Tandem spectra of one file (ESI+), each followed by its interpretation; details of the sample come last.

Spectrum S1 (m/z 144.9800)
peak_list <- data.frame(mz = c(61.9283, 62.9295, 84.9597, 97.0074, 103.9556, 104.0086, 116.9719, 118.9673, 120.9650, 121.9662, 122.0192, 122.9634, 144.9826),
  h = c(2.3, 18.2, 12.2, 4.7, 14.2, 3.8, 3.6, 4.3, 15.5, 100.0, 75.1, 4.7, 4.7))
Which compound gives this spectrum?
Reads as inorganic or metal-containing ion. (p = 0.80). Eluted at 376 s.

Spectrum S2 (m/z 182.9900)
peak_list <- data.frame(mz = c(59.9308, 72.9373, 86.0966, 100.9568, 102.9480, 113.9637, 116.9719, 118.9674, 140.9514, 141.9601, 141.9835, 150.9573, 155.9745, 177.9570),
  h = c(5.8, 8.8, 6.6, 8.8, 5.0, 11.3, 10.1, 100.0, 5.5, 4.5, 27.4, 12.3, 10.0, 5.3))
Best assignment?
Reads as inorganic or metal-containing ion. (p = 0.80). Eluted at 376 s.

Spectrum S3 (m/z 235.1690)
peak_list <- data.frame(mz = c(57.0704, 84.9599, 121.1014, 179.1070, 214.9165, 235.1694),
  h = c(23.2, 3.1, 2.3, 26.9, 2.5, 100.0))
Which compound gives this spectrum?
Likely 3,5-Ditert-butyl-4-hydroxybenzaldehyde, CC(C)(C)c1cc(C=O)cc(C(C)(C)C)c1O (C15H22O2, [M+H]+). (p = 0.88). Eluted at 378 s.
Peaks:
- 57.0704 C4H9+ (*C(C)(C)C)
- 121.1014 C9H13+
- 179.1070 C11H15O2+ (*c1cc(C=O)cc(C(C)(C)C)c1O)
- 235.1694 C15H23O2+ precursor
Possible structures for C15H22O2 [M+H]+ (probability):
- 3,5-Ditert-butyl-4-hydroxybenzaldehyde, CC(C)(C)c1cc(C=O)cc(C(C)(C)C)c1O (0.88)
- 3,5-Di-tert-butylsalicylaldehyde, CC(C)(C)c1cc(C=O)c(O)c(C(C)(C)C)c1 (0.06)
- none of these (0.06)

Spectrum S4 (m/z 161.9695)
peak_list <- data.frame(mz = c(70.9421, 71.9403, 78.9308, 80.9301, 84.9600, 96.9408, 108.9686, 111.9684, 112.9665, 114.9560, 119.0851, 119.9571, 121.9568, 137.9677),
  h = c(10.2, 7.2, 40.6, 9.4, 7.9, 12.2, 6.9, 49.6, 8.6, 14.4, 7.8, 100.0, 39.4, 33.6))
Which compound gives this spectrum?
Reads as inorganic or metal-containing ion. (p = 0.80). Eluted at 378 s.

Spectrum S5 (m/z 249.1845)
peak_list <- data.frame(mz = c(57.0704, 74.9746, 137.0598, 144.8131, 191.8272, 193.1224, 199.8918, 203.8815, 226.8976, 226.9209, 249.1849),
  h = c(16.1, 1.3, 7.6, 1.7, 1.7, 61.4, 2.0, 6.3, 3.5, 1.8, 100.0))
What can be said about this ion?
Likely 3',5'-Bis(tert-butyl)-4'-hydroxyacetophenone, CC(=O)c1cc(C(C)(C)C)c(O)c(C(C)(C)C)c1 (C16H24O2, [M+H]+). (p = 0.75). Eluted at 380 s.
Peaks:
- 57.0704 C4H9+ (*C(C)(C)C)
- 137.0598 C8H9O2+
- 193.1224 C12H17O2+ (*c1cc(C(C)=O)cc(C(C)(C)C)c1O)
- 249.1849 C16H25O2+ precursor
Possible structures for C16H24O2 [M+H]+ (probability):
- 3',5'-Bis(tert-butyl)-4'-hydroxyacetophenone, CC(=O)c1cc(C(C)(C)C)c(O)c(C(C)(C)C)c1 (0.75)
- 1-(3,5-ditert-butyl-2-hydroxyphenyl)ethanone, CC(=O)c1cc(C(C)(C)C)cc(C(C)(C)C)c1O (0.03)
- 7-tert-butyl-2,2,8-trimethyl-3,4-dihydrochromen-6-ol, Cc1c2c(cc(O)c1C(C)(C)C)CCC(C)(C)O2 (0.03)
- none of these (0.19)

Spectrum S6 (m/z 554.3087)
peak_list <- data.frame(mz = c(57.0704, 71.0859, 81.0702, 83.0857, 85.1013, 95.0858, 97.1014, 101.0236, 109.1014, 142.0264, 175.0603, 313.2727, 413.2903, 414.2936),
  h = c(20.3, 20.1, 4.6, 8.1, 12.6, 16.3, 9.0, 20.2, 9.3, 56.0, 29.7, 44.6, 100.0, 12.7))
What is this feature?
Likely the lipid PE 20:1;O2 (C25H48NO10P, [M+H]+). (p = 0.83). Eluted at 381 s.
Peaks:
- 57.0704 C4H9+
- 71.0859 C5H11+
- 81.0702 C6H9+
- 83.0857 C6H11+
- 85.1013 C6H13+
- 95.0858 C7H11+
- 97.1014 C7H13+
- 101.0236 C4H5O3+
- 109.1014 C8H13+
- 142.0264 C2H9NO4P+
- 175.0603 C7H11O5+
- 313.2727 C19H37O3+
- 413.2903 C23H41O6+

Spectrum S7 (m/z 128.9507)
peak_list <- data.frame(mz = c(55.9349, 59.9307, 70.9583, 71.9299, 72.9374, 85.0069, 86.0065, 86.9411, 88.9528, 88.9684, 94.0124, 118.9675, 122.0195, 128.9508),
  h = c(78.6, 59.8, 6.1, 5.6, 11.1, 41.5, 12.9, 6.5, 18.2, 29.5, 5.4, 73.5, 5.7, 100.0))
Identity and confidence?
Reads as inorganic or metal-containing ion. (p = 0.80). Eluted at 381 s.

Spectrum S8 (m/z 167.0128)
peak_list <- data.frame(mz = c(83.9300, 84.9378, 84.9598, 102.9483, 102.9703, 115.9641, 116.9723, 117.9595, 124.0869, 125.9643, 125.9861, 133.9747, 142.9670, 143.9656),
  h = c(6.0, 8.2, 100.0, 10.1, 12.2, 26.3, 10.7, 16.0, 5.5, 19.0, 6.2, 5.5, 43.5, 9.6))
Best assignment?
Reads as inorganic or metal-containing ion. (p = 0.80). Eluted at 382 s.

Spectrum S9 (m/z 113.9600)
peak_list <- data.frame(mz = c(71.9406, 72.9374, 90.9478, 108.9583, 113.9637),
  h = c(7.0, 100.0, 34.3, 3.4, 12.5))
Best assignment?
Reads as inorganic or metal-containing ion. (p = 0.80). Eluted at 382 s.

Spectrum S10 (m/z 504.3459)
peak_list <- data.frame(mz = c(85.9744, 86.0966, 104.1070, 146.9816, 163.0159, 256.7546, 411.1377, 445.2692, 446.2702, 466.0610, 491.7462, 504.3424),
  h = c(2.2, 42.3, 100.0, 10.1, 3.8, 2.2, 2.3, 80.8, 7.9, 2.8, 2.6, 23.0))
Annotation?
The ion is C26H51NO6P+. This scan alone may not settle the call. (p = 0.95). Eluted at 382 s.
Peaks:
- 86.0966 C5H12N+
- 104.1070 C5H14NO+
- 504.3424 C26H51NO6P+ precursor

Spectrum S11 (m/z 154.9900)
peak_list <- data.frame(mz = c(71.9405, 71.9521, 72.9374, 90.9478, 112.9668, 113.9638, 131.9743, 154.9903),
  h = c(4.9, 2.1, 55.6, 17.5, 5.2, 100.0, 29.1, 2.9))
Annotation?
Reads as inorganic or metal-containing ion. (p = 0.80). Eluted at 382 s.

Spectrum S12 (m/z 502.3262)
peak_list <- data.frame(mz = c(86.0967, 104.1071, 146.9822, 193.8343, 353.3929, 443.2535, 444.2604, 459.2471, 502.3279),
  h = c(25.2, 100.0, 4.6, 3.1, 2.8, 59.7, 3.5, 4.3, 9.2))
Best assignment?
Likely formula C24H50NO6P ([M+Na]+, ion C24H50NNaO6P+). (p = 1.00). Eluted at 385 s.
Peaks:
- 86.0967 C5H12N+
- 104.1071 C5H14NO+
- 146.9822 C2H5NaO4P+
- 443.2535 C21H41NaO6P+ (loss of C3H9N)
- 502.3279 C24H50NNaO6P+ precursor

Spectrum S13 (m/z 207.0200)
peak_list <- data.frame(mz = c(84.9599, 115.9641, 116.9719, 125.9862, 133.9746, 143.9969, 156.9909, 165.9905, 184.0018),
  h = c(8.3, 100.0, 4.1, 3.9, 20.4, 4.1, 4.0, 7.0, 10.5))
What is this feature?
Reads as inorganic or metal-containing ion. (p = 0.80). Eluted at 387 s.

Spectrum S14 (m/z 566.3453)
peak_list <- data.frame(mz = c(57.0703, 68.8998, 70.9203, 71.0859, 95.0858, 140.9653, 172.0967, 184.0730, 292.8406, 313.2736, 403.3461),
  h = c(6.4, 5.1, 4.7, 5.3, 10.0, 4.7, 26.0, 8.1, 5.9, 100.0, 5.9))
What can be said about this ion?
A weak lead: PE 22:1;O, C27H52NO9P, [M+H]+. This scan alone may not settle the call. (p = 0.74). Eluted at 388 s.
Peaks:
- 57.0703 C4H9+
- 71.0859 C5H11+
- 95.0858 C7H11+
- 172.0967 C8H14NO3+
- 184.0730 C5H15NO4P+
- 313.2736 C19H37O3+

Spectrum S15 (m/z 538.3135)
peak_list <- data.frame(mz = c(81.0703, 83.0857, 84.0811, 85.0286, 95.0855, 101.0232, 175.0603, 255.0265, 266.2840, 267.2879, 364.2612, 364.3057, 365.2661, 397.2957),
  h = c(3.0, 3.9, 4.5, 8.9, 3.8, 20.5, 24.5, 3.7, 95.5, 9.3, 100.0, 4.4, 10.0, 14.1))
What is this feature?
A weak lead: PE O-20:2;O2, C25H48NO9P, [M+H]+. (p = 0.76). Eluted at 390 s.
Peaks:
- 84.0811 C5H10N+
- 85.0286 C4H5O2+
- 101.0232 C4H5O3+
- 175.0603 C7H11O5+
- 266.2840 C18H36N+
- 364.2612 C18H39NO4P+
- 364.3057 C19H42NO5+
- 397.2957 C23H41O5+

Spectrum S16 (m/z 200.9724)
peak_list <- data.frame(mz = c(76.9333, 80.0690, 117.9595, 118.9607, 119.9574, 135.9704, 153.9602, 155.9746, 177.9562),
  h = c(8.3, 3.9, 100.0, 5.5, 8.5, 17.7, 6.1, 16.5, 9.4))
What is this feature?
Reads as inorganic or metal-containing ion. (p = 0.80). Eluted at 391 s.

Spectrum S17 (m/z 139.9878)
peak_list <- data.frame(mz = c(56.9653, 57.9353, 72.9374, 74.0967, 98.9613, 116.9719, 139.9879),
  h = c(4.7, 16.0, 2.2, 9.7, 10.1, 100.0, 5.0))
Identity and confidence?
Reads as inorganic or metal-containing ion. This scan alone may not settle the call. (p = 0.78). Eluted at 392 s.

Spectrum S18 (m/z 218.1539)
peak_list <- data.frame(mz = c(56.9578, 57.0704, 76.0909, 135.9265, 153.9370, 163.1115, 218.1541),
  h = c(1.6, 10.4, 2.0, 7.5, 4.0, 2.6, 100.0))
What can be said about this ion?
The ion is C14H20NO+. Eluted at 393 s.

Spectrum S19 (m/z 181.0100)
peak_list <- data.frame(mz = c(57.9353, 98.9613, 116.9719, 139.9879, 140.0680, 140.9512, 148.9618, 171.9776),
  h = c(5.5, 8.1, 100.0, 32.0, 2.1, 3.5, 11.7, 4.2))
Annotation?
Reads as inorganic or metal-containing ion. (p = 0.80). Eluted at 394 s.

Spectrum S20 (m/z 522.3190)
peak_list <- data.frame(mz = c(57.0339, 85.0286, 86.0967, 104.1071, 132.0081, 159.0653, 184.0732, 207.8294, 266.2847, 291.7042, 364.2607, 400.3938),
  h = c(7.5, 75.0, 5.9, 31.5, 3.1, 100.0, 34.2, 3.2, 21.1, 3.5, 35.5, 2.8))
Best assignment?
A weak lead: PE O-20:2;O, C25H48NO8P, [M+H]+. (p = 0.91). Eluted at 396 s.
Peaks:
- 57.0339 C3H5O+
- 85.0286 C4H5O2+
- 86.0967 C5H12N+
- 104.1071 C5H14NO+
- 159.0653 C7H11O4+
- 184.0732 C5H15NO4P+
- 266.2847 C18H36N+
- 364.2607 C18H39NO4P+

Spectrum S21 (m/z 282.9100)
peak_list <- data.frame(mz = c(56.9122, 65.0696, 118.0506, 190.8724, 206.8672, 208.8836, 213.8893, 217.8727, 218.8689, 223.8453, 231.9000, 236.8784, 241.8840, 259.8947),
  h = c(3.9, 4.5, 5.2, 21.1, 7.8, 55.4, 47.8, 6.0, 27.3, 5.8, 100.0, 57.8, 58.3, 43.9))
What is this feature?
Reads as inorganic or metal-containing ion. (p = 0.80). Eluted at 396 s.

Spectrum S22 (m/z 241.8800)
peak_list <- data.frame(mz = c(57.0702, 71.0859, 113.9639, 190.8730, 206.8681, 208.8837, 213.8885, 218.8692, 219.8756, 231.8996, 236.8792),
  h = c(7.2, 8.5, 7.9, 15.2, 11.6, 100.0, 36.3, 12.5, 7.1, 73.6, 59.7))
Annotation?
Reads as inorganic or metal-containing ion. (p = 0.80). Eluted at 396 s.

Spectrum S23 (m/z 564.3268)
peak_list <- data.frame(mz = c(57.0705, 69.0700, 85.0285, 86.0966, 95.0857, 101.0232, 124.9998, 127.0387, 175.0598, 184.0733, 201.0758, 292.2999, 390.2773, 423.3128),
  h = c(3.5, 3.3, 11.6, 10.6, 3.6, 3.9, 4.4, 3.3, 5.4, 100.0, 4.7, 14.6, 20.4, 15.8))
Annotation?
Tentative composition C27H51NO9P+. This scan alone may not settle the call. (p = 0.65). Eluted at 397 s.
Peaks:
- 85.0285 C4H5O2+
- 86.0966 C5H12N+
- 124.9998 C2H6O4P+
- 175.0598 C7H11O5+
- 184.0733 C5H15NO4P+
- 201.0758 C9H13O5+
- 292.2999 C20H38N+
- 390.2773 C20H41NO4P+
- 423.3128 C25H43O5+

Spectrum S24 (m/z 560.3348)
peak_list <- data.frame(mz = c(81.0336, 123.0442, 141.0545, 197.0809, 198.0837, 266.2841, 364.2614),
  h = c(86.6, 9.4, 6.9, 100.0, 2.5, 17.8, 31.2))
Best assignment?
Tentative composition C28H51NO8P+. This ion alone may not settle the call. (p = 0.65). Eluted at 397 s.
Peaks:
- 81.0336 C5H5O+
- 123.0442 C7H7O2+
- 141.0545 C7H9O3+
- 197.0809 C10H13O4+
- 266.2841 C18H36N+
- 364.2614 C18H39NO4P+

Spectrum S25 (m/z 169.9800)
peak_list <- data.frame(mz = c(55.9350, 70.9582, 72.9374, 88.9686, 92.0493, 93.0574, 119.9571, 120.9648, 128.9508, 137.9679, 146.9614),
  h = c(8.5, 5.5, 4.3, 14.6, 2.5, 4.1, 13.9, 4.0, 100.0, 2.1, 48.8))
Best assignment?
Reads as inorganic or metal-containing ion. (p = 0.80). Eluted at 398 s.

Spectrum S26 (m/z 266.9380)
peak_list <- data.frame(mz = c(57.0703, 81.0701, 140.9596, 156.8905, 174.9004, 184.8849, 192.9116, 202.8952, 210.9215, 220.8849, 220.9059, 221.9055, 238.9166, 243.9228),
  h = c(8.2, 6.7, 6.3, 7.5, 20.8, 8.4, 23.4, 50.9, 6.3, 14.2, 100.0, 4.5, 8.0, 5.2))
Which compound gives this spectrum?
Reads as inorganic or metal-containing ion. (p = 0.80). Eluted at 399 s.

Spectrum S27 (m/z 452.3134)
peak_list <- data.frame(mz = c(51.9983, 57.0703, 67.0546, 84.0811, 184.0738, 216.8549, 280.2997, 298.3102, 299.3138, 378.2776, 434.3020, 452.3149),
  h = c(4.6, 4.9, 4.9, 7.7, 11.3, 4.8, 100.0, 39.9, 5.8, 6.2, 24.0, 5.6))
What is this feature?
A weak lead: LPE O-17:1, C22H46NO6P, [M+H]+. (p = 0.63). Eluted at 400 s.
Peaks:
- 57.0703 C4H9+
- 67.0546 C5H7+
- 84.0811 C5H10N+
- 184.0738 C5H15NO4P+
- 280.2997 C19H38N+
- 298.3102 C19H40NO+
- 378.2776 C19H41NO4P+ (loss of C3H6O2)
- 434.3020 C22H45NO5P+ (loss of H2O)
- 452.3149 C22H47NO6P+ precursor

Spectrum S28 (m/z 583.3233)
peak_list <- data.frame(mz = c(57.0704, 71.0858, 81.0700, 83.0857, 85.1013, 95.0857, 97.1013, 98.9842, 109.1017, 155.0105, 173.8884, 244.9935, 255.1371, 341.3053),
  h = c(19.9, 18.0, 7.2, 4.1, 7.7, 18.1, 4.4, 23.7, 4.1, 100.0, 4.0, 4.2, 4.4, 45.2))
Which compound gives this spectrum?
Likely the lipid LPI 18:0 (C27H53O12P, [M+H-H2O]+). (p = 0.82). Eluted at 402 s.
Peaks:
- 57.0704 C4H9+
- 71.0858 C5H11+
- 81.0700 C6H9+
- 83.0857 C6H11+
- 85.1013 C6H13+
- 95.0857 C7H11+
- 97.1013 C7H13+
- 98.9842 H4O4P+
- 109.1017 C8H13+
- 155.0105 C3H8O5P+
- 255.1371 C17H19O2+
- 341.3053 C21H41O3+

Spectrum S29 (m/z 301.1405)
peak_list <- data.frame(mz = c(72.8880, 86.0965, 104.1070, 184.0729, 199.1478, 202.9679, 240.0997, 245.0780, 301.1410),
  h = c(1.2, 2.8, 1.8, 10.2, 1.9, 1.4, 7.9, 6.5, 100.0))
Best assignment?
Neutral losses: C4H8 to 245.0780. Fragments with one fitting formula: 104.1070 C5H14NO+, 86.0965 C5H12N+. Commonly read as 104.1070 (choline), though other structures fit. Formula: undetermined. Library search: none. Eluted at 403 s.

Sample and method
Sample origin: Mus musculus
Instrument: Q Exactive
Preparation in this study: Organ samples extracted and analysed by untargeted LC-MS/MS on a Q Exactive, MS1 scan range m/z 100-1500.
Material: heart
Sex: female
Study: ABX 3D Mouse Plates 22-28
